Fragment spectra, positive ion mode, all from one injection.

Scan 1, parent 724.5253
91.0541 51 C7H7+
93.0698 84 C7H9+
95.0854 284 C7H11+
97.1010 63 C7H13+
102.0915 16
105.0698 39
107.0853 76 C8H11+
109.1010 140 C8H13+
111.0804 19
111.1166 16
119.0853 60 C9H11+
121.1009 98 C9H13+
123.1165 68 C9H15+
133.1008 62 C10H13+
135.1165 62 C10H15+
137.0953 16
137.1321 35
139.1116 22
147.1166 61 C11H15+
149.1320 39
161.1320 53 C12H17+
163.1479 28
175.1479 23
184.0728 33
245.2255 28
263.2367 35
290.2837 128 C20H36N+
292.2992 43 C20H38N+
308.2947 24
335.2572 166 C21H35O3+
337.2728 999 C21H37O3+
339.2883 32
340.3200 14
363.2883 42 C23H39O3+
388.2603 148
390.2754 27
-> Tentatively the lipid PE O-36:5 (C41H74NO7P, [M+H]+). Estimated probability 0.55. Eluted at 3295 s.

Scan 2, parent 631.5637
91.0540 37 C7H7+
93.0696 70 C7H9+
95.0854 575 C7H11+
97.1010 213 C7H13+
105.0693 34 C8H9+
107.0853 72 C8H11+
109.1010 410 C8H13+
111.0798 15
111.1167 101 C8H15+
113.0957 48 C7H13O+
119.0851 37 C9H11+
121.1009 132 C9H13+
123.1166 223 C9H15+
133.1009 37 C10H13+
135.1163 86 C10H15+
137.1322 73 C10H17+
139.1118 43 C9H15O+
147.1164 60 C11H15+
149.1323 43 C11H17+
151.1479 31 C11H19+
161.1322 48 C12H17+
163.1477 25 C12H19+
165.1635 35 C12H21+
175.1472 39 C13H19+
177.1633 27 C13H21+
179.1435 14
191.1784 14
249.2572 22
265.2539 17
267.2678 62 C18H35O+
273.2570 50 C20H33+
291.2672 85 C20H35O+
293.2841 16
341.3044 16
347.2925 15
631.5648 999 precursor
-> Tentative composition C41H75O4+. Eluted at 3296 s.

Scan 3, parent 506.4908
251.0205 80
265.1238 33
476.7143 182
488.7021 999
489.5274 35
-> Ion formula C33H64NO2+; adduct and structure open. A better scan would help confirm this. Some main peaks are unassigned, so the spectrum may be mixed. Eluted at 3309 s.

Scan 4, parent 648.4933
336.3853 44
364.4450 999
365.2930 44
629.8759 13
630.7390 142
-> Ion formula C35H71NO7P+; adduct and structure open. A better scan would help confirm this. Eluted at 3315 s.

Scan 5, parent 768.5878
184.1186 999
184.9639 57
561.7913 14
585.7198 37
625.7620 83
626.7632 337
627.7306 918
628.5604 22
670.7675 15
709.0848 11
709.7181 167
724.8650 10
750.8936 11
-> Tentative composition C44H83NO7P+. A better scan would help confirm this. Some main peaks are unassigned, so the spectrum may be mixed. Eluted at 3317 s.

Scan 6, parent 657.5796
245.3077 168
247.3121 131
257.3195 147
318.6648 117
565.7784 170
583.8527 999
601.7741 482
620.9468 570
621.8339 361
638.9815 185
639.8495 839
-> Ion formula C43H77O4+; adduct and structure open. A better scan would help confirm this. Eluted at 3320 s.

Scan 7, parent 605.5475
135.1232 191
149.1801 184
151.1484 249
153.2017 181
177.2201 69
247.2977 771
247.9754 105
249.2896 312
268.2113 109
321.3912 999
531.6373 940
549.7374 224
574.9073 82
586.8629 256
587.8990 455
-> Ion formula C39H73O4+; adduct and structure open. A better scan would help confirm this. Eluted at 3337 s.

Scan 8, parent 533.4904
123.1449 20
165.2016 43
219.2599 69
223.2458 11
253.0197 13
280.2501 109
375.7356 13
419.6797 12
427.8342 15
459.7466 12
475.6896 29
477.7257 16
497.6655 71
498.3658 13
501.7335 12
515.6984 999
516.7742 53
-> Ion formula C35H65O3+; adduct and structure open. A better scan would help confirm this. Some main peaks are unassigned, so the spectrum may be mixed. Eluted at 3343 s.

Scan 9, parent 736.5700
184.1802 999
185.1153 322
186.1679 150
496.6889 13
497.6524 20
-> Tentative composition C43H78NO8+. A better scan would help confirm this. Some main peaks are unassigned, so the spectrum may be mixed. Eluted at 3359 s.

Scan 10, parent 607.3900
95.0853 55 C7H11+
96.0887 13
97.1010 29
109.1008 36
111.1167 17
121.1006 16
123.1165 16
135.1163 14
383.1393 53 C22H24O4P+
439.2020 336 C26H32O4P+
495.2642 999 C30H40O4P+
551.3271 144 C34H48O4P+
-> Ion C38H56O4P+, likely [M+H]+ of C38H55O4P; structure open. Likely class: Organic phosphoric acids and derivatives. Estimated probability 0.87. Eluted at 3362 s.
Ranked candidates for C38H55O4P [M+H]+: CC(C)(C)c1ccc(OP(=O)(Oc2ccc(C(C)(C)C)cc2C(C)(C)C)Oc2ccc(C(C)(C)C)cc2C(C)(C)C)cc1 (in silico): 16% | (2-tert-butylphenyl) bis(2,4-ditert-butylphenyl) phosphate, CC(C)(C)c1ccc(OP(=O)(Oc2ccccc2C(C)(C)C)Oc2ccc(C(C)(C)C)cc2C(C)(C)C)c(C(C)(C)C)c1: 4% | other: 80%

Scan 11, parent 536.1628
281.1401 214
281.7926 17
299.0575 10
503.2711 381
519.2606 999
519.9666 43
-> Reads as siloxane background ion. A better scan would help confirm this. Estimated probability 0.93. Eluted at 3367 s.

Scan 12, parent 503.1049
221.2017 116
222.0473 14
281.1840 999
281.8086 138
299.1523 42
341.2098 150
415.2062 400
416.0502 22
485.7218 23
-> Reads as siloxane background ion. A better scan would help confirm this. Estimated probability 0.93. Eluted at 3371 s.

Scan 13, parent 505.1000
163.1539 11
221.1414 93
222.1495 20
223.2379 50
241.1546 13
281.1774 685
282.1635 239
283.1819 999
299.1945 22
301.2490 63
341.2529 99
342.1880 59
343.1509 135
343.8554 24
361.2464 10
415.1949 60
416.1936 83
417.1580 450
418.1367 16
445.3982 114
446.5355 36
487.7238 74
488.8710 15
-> Reads as siloxane background ion. A better scan would help confirm this. Estimated probability 0.93. Eluted at 3373 s.

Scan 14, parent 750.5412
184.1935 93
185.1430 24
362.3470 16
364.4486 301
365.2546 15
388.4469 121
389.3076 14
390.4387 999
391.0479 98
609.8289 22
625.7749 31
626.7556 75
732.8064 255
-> Tentative composition C43H77NO7P+. Some main peaks are unassigned, so the spectrum may be mixed. Eluted at 3384 s.

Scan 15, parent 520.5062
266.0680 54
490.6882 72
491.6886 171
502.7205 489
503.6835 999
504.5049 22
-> Ion formula C34H66NO2+; adduct and structure open. A better scan would help confirm this. Some main peaks are unassigned, so the spectrum may be mixed. Eluted at 3395 s.

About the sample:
Organism: Homo sapiens
Mass spectrometer: LTQ Orbitrap Velos
Preparation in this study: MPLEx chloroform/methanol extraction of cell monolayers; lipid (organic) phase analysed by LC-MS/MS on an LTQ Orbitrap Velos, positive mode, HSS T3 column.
Treatment: icMERS-CoV infection
Method: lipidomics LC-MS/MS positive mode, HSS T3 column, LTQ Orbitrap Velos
Time: 36 h
Material: primary human airway epithelial cells
Dataset: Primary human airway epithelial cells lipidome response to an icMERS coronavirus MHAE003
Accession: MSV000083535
